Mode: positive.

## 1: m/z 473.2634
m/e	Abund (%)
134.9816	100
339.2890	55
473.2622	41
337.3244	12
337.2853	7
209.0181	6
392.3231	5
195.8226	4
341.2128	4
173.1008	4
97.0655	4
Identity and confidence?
Main product ions: 337.2853 C18H42O3P+, 209.0181 C4H11NaO6P+, 134.9816 CH5NaO4P+. [M+Na]+ of C22H43O7P; a weak lead is CCCCCCCCC=CCCCCCCCC(=O)OCC(O)COP(=O)(O)OC or something close to it. Confidence 0.51. Retention 7.0 min.
Structure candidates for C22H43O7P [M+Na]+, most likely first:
CCCCCCCCC=CCCCCCCCC(=O)OCC(O)COP(=O)(O)OC 0.39
CCCCCCCCC=CCCCCCCCC(=O)OC(CO)COP(=O)(O)OC 0.29
not listed 0.32

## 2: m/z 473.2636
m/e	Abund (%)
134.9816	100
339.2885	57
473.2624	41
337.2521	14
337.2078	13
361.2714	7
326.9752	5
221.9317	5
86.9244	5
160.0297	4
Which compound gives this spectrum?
Fragment formulas: 361.2714 C21H38NaO3+, 337.2521 C17H38O4P+, 134.9816 CH5NaO4P+. [M+Na]+ of C22H43O7P; a weak lead is CCCCCCCCC=CCCCCCCCC(=O)OCC(O)COP(=O)(O)OC or something close to it. Confidence 0.52. Retention 7.0 min.
Structure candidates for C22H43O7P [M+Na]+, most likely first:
CCCCCCCCC=CCCCCCCCC(=O)OCC(O)COP(=O)(O)OC 0.35
CCCCCCCCC=CCCCCCCCC(=O)OC(CO)COP(=O)(O)OC 0.27
not listed 0.38

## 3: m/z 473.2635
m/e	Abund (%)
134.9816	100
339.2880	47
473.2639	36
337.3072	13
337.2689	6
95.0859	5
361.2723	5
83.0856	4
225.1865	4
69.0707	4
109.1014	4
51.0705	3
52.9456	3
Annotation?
Fragments: 337.3072 C20H42NaO2+, 134.9816 CH5NaO4P+. [M+Na]+ of C22H43O7P; a weak lead is CCCCCCCCC=CCCCCCCCC(=O)OCC(O)COP(=O)(O)OC or something close to it. Confidence 0.51. Retention 6.9 min.
Structure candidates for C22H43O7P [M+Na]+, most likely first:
CCCCCCCCC=CCCCCCCCC(=O)OCC(O)COP(=O)(O)OC 0.36
CCCCCCCCC=CCCCCCCCC(=O)OC(CO)COP(=O)(O)OC 0.16
not listed 0.48

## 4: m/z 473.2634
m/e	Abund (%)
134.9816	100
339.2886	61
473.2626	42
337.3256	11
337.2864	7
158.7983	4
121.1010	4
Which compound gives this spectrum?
Fragments: 337.2864 C18H42O3P+, 134.9816 CH5NaO4P+. [M+Na]+ of C22H43O7P; a weak lead is CCCCCCCCC=CCCCCCCCC(=O)OCC(O)COP(=O)(O)OC or something close to it. Confidence 0.51. Retention 7.0 min.
Structure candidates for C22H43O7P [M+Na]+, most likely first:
CCCCCCCCC=CCCCCCCCC(=O)OCC(O)COP(=O)(O)OC 0.39
CCCCCCCCC=CCCCCCCCC(=O)OC(CO)COP(=O)(O)OC 0.29
not listed 0.32

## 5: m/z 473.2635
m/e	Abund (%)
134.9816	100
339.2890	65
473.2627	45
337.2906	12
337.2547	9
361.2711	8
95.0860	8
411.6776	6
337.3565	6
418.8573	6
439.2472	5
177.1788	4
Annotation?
Fragment formulas: 361.2711 C21H38NaO3+, 134.9816 CH5NaO4P+, 95.0860 C7H11+. [M+Na]+ of C22H43O7P; a weak lead is CCCCCCCCC=CCCCCCCCC(=O)OCC(O)COP(=O)(O)OC or something close to it. Confidence 0.51. Retention 7.0 min.
Structure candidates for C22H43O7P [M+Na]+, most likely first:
CCCCCCCCC=CCCCCCCCC(=O)OCC(O)COP(=O)(O)OC 0.39
CCCCCCCCC=CCCCCCCCC(=O)OC(CO)COP(=O)(O)OC 0.29
not listed 0.32

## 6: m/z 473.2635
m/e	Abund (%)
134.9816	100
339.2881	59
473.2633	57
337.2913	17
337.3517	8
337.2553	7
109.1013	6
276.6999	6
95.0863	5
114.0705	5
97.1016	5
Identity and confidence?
Main product ions: 134.9816 CH5NaO4P+, 109.1013 C8H13+, 97.1016 C7H13+, 95.0863 C7H11+. [M+Na]+ of C22H43O7P; a weak lead is CCCCCCCCC=CCCCCCCCC(=O)OCC(O)COP(=O)(O)OC or something close to it. Likely class: Glycerophospholipids. Confidence 0.51. Retention 7.1 min.
Structure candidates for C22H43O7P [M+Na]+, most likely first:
CCCCCCCCC=CCCCCCCCC(=O)OCC(O)COP(=O)(O)OC 0.39
CCCCCCCCC=CCCCCCCCC(=O)OC(CO)COP(=O)(O)OC 0.29
not listed 0.32

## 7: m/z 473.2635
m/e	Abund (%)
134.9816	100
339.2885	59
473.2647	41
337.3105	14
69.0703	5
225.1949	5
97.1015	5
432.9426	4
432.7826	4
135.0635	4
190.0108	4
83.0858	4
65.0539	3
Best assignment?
Peaks explained: 134.9816 CH5NaO4P+, 97.1015 C7H13+, 69.0703 C5H9+. Best ion formula, uncertain: C22H43NaO7P+. Likely class: Glycerophospholipids. Confidence 0.74. Retention 7.0 min.
Structure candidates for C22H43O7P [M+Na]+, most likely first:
CCCCCCCCC=CCCCCCCCC(=O)OC(CO)COP(=O)(O)OC 0.17
CCCCCCCCC=CCCCCCCCC(=O)OCC(O)COP(=O)(O)OC 0.06
not listed 0.77

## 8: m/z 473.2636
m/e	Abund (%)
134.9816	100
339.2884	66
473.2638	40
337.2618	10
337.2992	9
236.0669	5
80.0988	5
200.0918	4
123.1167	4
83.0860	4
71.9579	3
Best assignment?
Main product ions: 134.9816 CH5NaO4P+, 123.1167 C9H15+. [M+Na]+ of C22H43O7P; a weak lead is CCCCCCCCC=CCCCCCCCC(=O)OC(CO)COP(=O)(O)OC or something close to it. Confidence 0.51. Retention 7.1 min.
Structure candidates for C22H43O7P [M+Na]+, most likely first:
CCCCCCCCC=CCCCCCCCC(=O)OCC(O)COP(=O)(O)OC 0.30
CCCCCCCCC=CCCCCCCCC(=O)OC(CO)COP(=O)(O)OC 0.18
not listed 0.52

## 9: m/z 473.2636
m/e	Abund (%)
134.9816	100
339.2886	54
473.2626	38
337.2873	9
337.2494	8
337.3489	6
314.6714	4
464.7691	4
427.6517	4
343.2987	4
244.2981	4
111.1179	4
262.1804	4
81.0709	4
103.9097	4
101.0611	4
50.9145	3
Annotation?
[M+Na]+ of C22H43O7P; a weak lead is CCCCCCCCC=CCCCCCCCC(=O)OCC(O)COP(=O)(O)OC or something close to it. A better scan would help confirm this. Confidence 0.51. Retention 7.1 min.
Structure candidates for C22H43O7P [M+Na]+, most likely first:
CCCCCCCCC=CCCCCCCCC(=O)OCC(O)COP(=O)(O)OC 0.31
CCCCCCCCC=CCCCCCCCC(=O)OC(CO)COP(=O)(O)OC 0.24
not listed 0.45

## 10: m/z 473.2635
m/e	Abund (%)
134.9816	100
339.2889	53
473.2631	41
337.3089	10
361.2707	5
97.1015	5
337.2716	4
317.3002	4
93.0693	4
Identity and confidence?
Assigned ions: 337.3089 C20H42NaO2+, 134.9816 CH5NaO4P+. [M+Na]+ of C22H43O7P; a weak lead is CCCCCCCCC=CCCCCCCCC(=O)OC(CO)COP(=O)(O)OC or something close to it. Likely class: Glycerophospholipids. Confidence 0.51. Retention 7.0 min.
Structure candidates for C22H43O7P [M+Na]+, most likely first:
CCCCCCCCC=CCCCCCCCC(=O)OCC(O)COP(=O)(O)OC 0.30
CCCCCCCCC=CCCCCCCCC(=O)OC(CO)COP(=O)(O)OC 0.18
not listed 0.52

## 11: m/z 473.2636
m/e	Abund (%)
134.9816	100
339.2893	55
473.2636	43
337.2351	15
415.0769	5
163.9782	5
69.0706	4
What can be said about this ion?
Assigned ions: 339.2893 C21H39O3+, 337.2351 C18H34NaO4+, 134.9816 CH5NaO4P+. Best ion formula, uncertain: C22H43NaO7P+. Likely class: Glycerophospholipids. Confidence 0.74. Retention 7.1 min.
Structure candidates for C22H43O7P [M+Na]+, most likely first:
CCCCCCCCC=CCCCCCCCC(=O)OC(CO)COP(=O)(O)OC 0.18
CCCCCCCCC=CCCCCCCCC(=O)OCC(O)COP(=O)(O)OC 0.06
not listed 0.76

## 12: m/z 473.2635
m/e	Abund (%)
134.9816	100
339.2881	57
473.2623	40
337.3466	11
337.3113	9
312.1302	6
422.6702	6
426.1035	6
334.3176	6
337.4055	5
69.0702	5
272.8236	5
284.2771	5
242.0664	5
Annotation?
[M+Na]+ of C22H43O7P; a weak lead is CCCCCCCCC=CCCCCCCCC(=O)OCC(O)COP(=O)(O)OC or something close to it. A better scan would help confirm this. Confidence 0.51. Retention 7.1 min.
Structure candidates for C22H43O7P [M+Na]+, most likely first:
CCCCCCCCC=CCCCCCCCC(=O)OCC(O)COP(=O)(O)OC 0.35
CCCCCCCCC=CCCCCCCCC(=O)OC(CO)COP(=O)(O)OC 0.26
not listed 0.39

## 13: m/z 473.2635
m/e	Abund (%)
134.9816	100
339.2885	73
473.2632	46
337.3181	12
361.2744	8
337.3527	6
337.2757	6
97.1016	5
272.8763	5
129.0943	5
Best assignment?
Assigned ions: 337.2757 C21H37O3+, 134.9816 CH5NaO4P+, 97.1016 C7H13+. Best ion formula, uncertain: C22H43NaO7P+. Likely class: Glycerophospholipids. Confidence 0.74. Retention 6.9 min.
Structure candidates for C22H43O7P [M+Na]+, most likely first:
CCCCCCCCC=CCCCCCCCC(=O)OC(CO)COP(=O)(O)OC 0.17
CCCCCCCCC=CCCCCCCCC(=O)OCC(O)COP(=O)(O)OC 0.06
not listed 0.77

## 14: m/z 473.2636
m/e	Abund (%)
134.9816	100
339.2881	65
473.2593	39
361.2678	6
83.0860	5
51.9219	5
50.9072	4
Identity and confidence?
Main product ions: 134.9816 CH5NaO4P+, 83.0860 C6H11+. [M+Na]+ of C22H43O7P; a weak lead is CCCCCCCCC=CCCCCCCCC(=O)OC(CO)COP(=O)(O)OC or something close to it. Confidence 0.51. Retention 7.0 min.
Structure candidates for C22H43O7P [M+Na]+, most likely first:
CCCCCCCCC=CCCCCCCCC(=O)OCC(O)COP(=O)(O)OC 0.30
CCCCCCCCC=CCCCCCCCC(=O)OC(CO)COP(=O)(O)OC 0.18
not listed 0.52

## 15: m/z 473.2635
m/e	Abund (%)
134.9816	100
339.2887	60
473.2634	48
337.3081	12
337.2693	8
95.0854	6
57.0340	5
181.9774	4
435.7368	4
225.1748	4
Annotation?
[M+Na]+ of C22H43O7P; a weak lead is CCCCCCCCC=CCCCCCCCC(=O)OC(CO)COP(=O)(O)OC or something close to it. Confidence 0.51. Retention 7.0 min.
Structure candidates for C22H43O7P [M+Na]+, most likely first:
CCCCCCCCC=CCCCCCCCC(=O)OCC(O)COP(=O)(O)OC 0.30
CCCCCCCCC=CCCCCCCCC(=O)OC(CO)COP(=O)(O)OC 0.18
not listed 0.52

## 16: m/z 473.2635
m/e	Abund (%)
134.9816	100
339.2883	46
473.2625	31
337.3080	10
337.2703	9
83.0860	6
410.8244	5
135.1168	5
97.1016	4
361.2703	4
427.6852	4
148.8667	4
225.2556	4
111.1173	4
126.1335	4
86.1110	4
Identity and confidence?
Fragments: 337.3080 C20H42NaO2+, 134.9816 CH5NaO4P+. [M+Na]+ of C22H43O7P; a weak lead is CCCCCCCCC=CCCCCCCCC(=O)OC(CO)COP(=O)(O)OC or something close to it. Confidence 0.51. Retention 7.0 min.
Structure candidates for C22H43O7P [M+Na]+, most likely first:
CCCCCCCCC=CCCCCCCCC(=O)OCC(O)COP(=O)(O)OC 0.30
CCCCCCCCC=CCCCCCCCC(=O)OC(CO)COP(=O)(O)OC 0.18
not listed 0.52

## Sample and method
Source: Saxifraga stolonifera
Instrument: Orbitrap Fusion
Setting: botanical garden, adult live plants
Material: stem
Project: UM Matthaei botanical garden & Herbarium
Keywords: Plant peptides
MassIVE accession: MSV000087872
